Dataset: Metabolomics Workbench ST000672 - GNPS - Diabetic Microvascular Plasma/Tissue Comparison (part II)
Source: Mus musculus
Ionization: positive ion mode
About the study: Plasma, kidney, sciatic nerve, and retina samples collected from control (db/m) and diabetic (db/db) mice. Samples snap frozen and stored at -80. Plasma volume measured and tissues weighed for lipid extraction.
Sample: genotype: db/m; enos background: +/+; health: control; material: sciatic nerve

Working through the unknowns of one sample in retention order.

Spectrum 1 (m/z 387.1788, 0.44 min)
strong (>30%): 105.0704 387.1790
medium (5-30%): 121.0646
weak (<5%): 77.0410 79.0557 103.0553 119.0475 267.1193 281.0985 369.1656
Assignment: [M+H]+ of C22H26O6; best candidate, uncertain: Cc1ccc(C2OC3COC(c4ccc(C)cc4)OC3C(C(O)CO)O2)cc1. This scan alone may not settle the call.
Annotated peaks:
  387.1790 = C22H27O6+ precursor
  121.0646 = C8H9O+
  105.0704 = C8H9+
Candidates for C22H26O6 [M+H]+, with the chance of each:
  56% Cc1ccc(C2OC3COC(c4ccc(C)cc4)OC3C(C(O)CO)O2)cc1
  4% Cc1ccc(COC2OC3COC(c4ccc(C)cc4)OC3C(O)C2O)cc1
  40% other

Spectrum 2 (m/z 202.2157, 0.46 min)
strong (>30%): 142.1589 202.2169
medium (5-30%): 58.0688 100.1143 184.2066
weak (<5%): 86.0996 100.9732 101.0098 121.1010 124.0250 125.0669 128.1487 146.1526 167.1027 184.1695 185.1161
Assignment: Tentative composition C12H28NO+. This spectrum alone may not be enough to confirm it.
Annotated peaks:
  202.2169 = C12H28NO+ precursor
  184.2066 = C12H26N+ (H2O lost)
  142.1589 = C9H20N+ (C3H8O lost)

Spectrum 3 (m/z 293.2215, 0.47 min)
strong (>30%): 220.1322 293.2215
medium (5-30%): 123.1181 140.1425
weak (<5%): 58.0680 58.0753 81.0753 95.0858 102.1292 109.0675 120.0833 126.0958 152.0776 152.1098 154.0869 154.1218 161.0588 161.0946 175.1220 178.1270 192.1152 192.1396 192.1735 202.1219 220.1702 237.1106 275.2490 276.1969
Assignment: [M+H]+ of C17H28N2O2; best candidate, uncertain: endomide, CCN(CC)C(=O)C1C2C=CC(C2)C1C(=O)N(CC)CC.
Annotated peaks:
  293.2215 = C17H29N2O2+ precursor
  276.1969 = C17H26NO2+ (NH3 lost)
  220.1702 = C14H22NO+ (C3H7NO lost)
  220.1322 = C13H18NO2+ (C4H11N lost)
  192.1735 = C13H22N+ (C4H7NO2 lost)
  154.1218 = C9H16NO+ (C8H13NO lost)
  154.0869 = C8H12NO2+ (C9H17N lost)
  140.1425 = C9H18N+ (C8H11NO2 lost)
  95.0858 = C7H11+ (C10H18N2O2 lost)
Candidates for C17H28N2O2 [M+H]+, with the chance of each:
  70% endomide, CCN(CC)C(=O)C1C2C=CC(C2)C1C(=O)N(CC)CC
  30% other

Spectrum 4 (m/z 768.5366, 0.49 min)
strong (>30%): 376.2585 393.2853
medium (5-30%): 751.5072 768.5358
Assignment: Tentative composition C42H70N7O6+. Another ion of the same compound would help confirm this.
Annotated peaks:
  768.5358 = C42H70N7O6+ precursor
  751.5072 = C42H67N6O6+ (NH3 lost)
  393.2853 = C21H37N4O3+
  376.2585 = C21H34N3O3+

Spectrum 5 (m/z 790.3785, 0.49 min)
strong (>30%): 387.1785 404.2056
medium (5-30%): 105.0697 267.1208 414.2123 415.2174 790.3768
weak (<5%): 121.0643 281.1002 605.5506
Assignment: Tentative composition C44H56NO12+. Another ion of the same compound would help confirm this.
Annotated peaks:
  790.3768 = C44H56NO12+ precursor
  415.2174 = C17H35O11+
  414.2123 = C20H32NO8+
  404.2056 = C22H30NO6+
  387.1785 = C22H27O6+
  267.1208 = C14H19O5+
  105.0697 = C8H9+

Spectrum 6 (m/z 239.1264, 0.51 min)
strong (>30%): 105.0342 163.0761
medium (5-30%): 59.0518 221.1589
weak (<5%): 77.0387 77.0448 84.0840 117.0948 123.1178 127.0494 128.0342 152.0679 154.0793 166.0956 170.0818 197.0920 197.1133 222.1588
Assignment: Likely formula C13H18O4 ([M+H]+, ion C13H19O4+). Likely class: Benzene and substituted derivatives. This scan alone may not settle the call.
Annotated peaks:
  163.0761 = C10H11O2+ (C3H8O2 lost)
  105.0342 = C7H5O+ (C6H14O3 lost)
Candidates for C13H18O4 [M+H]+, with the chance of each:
  16% 1-(2-hydroxypropoxy)propan-2-yl benzoate, CC(O)COCC(C)OC(=O)c1ccccc1
  5% 1-(1-hydroxypropan-2-yloxy)propan-2-yl benzoate, CC(CO)OCC(C)OC(=O)c1ccccc1
  3% 2-(2-hydroxypropoxy)propyl benzoate, CC(O)COC(C)COC(=O)c1ccccc1
  3% 3-(3-hydroxypropoxy)propyl benzoate, O=C(OCCCOCCCO)c1ccccc1
  73% other

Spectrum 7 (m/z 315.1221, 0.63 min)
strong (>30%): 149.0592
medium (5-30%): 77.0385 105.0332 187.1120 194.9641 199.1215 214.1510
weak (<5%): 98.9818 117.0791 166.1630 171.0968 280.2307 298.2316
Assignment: Likely formula C18H18O5 ([M+H]+, ion C18H19O5+). This scan alone may not settle the call.
Annotated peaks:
  187.1120 = C13H15O+ (C5H4O4 lost)
  149.0592 = C9H9O2+ (C9H10O3 lost)
  105.0332 = C7H5O+
  77.0385 = C6H5+
Candidates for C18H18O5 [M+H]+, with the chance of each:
  34% Diethylene glycol dibenzoate, O=C(OCCOCCOC(=O)c1ccccc1)c1ccccc1
  66% other

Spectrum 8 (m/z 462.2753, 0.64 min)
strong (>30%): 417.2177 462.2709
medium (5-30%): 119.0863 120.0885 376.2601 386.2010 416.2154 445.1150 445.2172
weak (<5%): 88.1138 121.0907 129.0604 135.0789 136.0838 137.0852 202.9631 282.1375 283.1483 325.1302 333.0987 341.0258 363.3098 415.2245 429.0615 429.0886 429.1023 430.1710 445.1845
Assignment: Precursor loses C2H7N to 417.2177. Low-mass fragments fit 119.0863 C9H11+.

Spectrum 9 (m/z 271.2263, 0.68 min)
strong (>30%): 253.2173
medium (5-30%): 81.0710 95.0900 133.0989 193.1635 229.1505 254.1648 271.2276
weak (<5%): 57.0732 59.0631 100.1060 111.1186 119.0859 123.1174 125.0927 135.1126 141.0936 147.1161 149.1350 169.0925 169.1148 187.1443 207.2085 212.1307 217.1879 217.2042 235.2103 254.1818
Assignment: Likely formula C16H30O3 ([M+H]+, ion C16H31O3+). This scan alone may not settle the call.
Annotated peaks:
  271.2276 = C16H31O3+ precursor
  253.2173 = C16H29O2+ (H2O lost)
Candidates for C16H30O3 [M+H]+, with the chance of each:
  8% 8-Oxohexadecanoic acid, CCCCCCCCC(=O)CCCCCCC(=O)O
  5% 4-keto palmitic acid, CCCCCCCCCCCCC(=O)CCC(=O)O
  3% 9-Oxohexadecanoic acid, CCCCCCCC(=O)CCCCCCCC(=O)O
  84% other

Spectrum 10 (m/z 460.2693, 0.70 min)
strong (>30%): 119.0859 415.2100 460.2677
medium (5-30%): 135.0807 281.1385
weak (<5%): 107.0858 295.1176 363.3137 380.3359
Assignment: Tentative composition C26H38NO6+.
Annotated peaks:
  460.2677 = C26H38NO6+ precursor
  415.2100 = C24H31O6+ (C2H7N lost)
  281.1385 = C15H21O5+ (C11H17NO lost)
  135.0807 = C9H11O+
  119.0859 = C9H11+

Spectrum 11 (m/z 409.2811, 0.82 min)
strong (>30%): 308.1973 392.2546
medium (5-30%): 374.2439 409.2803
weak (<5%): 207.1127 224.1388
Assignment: Tentative composition C21H37N4O4+.
Annotated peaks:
  409.2803 = C21H37N4O4+ precursor
  392.2546 = C21H34N3O4+ (NH3 lost)
  374.2439 = C21H32N3O3+ (H2O + NH3 lost)
  308.1973 = C16H26N3O3+ (C5H11NO lost)
  207.1127 = C11H15N2O2+
Candidates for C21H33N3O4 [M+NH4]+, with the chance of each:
  17% CC(C)(C)C(=O)Nc1cc(NC(=O)C(C)(C)C)c(O)c(NC(=O)C(C)(C)C)c1 (in silico)
  83% other

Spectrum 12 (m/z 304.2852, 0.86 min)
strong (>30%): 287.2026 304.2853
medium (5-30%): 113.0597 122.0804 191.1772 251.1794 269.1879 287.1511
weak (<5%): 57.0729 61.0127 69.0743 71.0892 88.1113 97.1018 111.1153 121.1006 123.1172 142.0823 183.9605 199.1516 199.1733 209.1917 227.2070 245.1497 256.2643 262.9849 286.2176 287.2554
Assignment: Low-mass fragments fit 122.0804 C4H12NO3+, 88.1113 C5H14N+.

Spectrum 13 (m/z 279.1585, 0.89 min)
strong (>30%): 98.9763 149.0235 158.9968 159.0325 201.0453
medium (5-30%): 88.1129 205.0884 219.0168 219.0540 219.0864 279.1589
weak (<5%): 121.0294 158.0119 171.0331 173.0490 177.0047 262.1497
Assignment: Likely calcium adduct ion: CaC10H27N2O4+.

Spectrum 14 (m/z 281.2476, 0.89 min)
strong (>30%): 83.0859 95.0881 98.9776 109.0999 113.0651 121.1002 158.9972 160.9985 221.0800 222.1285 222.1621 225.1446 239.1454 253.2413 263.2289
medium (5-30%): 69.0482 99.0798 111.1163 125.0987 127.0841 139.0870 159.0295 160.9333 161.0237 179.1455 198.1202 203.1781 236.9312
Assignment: Tentative composition C18H33O2+.

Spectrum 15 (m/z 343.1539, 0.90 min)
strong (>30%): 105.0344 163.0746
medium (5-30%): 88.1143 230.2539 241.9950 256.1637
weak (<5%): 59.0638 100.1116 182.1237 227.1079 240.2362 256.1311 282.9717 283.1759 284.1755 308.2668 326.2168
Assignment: [M+H]+ of C20H22O5; probably Di(propylene glycol) dibenzoate, CC(COCC(C)OC(=O)c1ccccc1)OC(=O)c1ccccc1 or a near isomer. This scan alone may not settle the call.
Annotated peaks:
  163.0746 = C10H11O2+ (C10H12O3 lost)
  105.0344 = C7H5O+
Candidates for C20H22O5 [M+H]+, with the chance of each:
  47% Di(propylene glycol) dibenzoate, CC(COCC(C)OC(=O)c1ccccc1)OC(=O)c1ccccc1
  7% 3-(3-benzoyloxypropoxy)propyl benzoate, O=C(OCCCOCCCOC(=O)c1ccccc1)c1ccccc1
  7% 2-(2-benzoyloxypropoxy)propyl benzoate, CC(COC(=O)c1ccccc1)OCC(C)OC(=O)c1ccccc1
  39% other

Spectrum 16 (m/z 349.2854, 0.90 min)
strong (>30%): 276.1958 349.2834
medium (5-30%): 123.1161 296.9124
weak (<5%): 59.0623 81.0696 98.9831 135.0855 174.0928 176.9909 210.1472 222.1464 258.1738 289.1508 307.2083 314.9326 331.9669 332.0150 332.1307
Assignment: Likely formula C21H36N2O2 ([M+H]+, ion C21H37N2O2+). This scan alone may not settle the call.
Annotated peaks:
  349.2834 = C21H37N2O2+ precursor
  276.1958 = C17H26NO2+ (C4H11N lost)
  210.1472 = C12H20NO2+ (C9H17N lost)
  123.1161 = C9H15+
Candidates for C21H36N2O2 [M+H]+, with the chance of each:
  17% CCCCCCC=CC1CC(=O)N(C2CC(C)(C)NC(C)(C)C2)C1=O
  6% CC1(C)CC(NC(=O)CC23CC4CC(CC(O)(C4)C2)C3)CC(C)(C)N1 (in silico)
  77% other

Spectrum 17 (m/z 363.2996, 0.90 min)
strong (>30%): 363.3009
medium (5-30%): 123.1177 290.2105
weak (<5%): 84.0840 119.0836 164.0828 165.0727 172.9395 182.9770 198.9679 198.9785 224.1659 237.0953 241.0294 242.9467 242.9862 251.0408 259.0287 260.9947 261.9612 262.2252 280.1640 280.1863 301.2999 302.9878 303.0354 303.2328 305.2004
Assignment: Tentative composition C22H39N2O2+.
Annotated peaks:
  363.3009 = C22H39N2O2+ precursor
  290.2105 = C18H28NO2+ (C4H11N lost)

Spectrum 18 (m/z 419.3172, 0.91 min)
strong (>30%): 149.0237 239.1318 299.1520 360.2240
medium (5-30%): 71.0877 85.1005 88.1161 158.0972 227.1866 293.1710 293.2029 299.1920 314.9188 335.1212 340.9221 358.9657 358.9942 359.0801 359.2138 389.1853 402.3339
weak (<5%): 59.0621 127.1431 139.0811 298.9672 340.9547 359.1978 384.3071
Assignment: Low-mass fragments fit 158.0972 C11H12N+, 85.1005 C6H13+.

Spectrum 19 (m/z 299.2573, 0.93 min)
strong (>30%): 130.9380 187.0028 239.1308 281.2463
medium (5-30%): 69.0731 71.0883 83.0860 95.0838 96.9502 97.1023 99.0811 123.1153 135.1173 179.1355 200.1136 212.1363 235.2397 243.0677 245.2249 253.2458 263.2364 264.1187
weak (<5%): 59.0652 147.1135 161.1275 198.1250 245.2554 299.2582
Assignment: Likely formula C18H34O3 ([M+H]+, ion C18H35O3+).
